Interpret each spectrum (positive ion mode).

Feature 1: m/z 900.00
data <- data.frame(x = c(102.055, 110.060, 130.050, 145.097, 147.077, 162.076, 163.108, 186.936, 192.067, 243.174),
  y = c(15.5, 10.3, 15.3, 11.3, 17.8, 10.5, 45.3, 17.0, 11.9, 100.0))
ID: Small ions: 163.108 C6H15N2O3+, 162.076 C6H12NO4+, 147.077 C5H11N2O3+, 145.097 C6H13N2O2+, 130.050 C5H8NO3+, 110.060 C6H8NO+, 102.055 C4H8NO2+. No formula scored well. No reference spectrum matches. Eluted at 49 s.

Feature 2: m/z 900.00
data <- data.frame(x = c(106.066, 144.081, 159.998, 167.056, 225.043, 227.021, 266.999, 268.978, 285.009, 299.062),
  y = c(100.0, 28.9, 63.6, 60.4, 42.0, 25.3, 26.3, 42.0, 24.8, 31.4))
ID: Small ions: 144.081 C10H10N+, 106.066 C7H8N+. No formula scored well. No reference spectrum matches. Eluted at 189 s.

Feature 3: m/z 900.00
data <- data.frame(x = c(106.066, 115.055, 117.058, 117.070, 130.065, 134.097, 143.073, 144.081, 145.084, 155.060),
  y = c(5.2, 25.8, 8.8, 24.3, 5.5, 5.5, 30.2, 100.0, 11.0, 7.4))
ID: Small ions: 144.081 C10H10N+, 134.097 C9H12N+, 130.065 C9H8N+, 117.070 C9H9+, 115.055 C9H7+, 106.066 C7H8N+. No formula scored well. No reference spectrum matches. Eluted at 265 s.

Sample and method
Mass spectrometer: Q Exactive HF
Preparation in this study: Mixture of known natural product standards analysed on a Q Exactive HF with DDA MS/MS or all-ion fragmentation.
This injection: run type: standard; method: all ion fragmentation (AIF), Q Exactive HF; material: mixture of known natural products
Title: DDA MS/MS and AIF of a mixture of known Natural Products.
Repository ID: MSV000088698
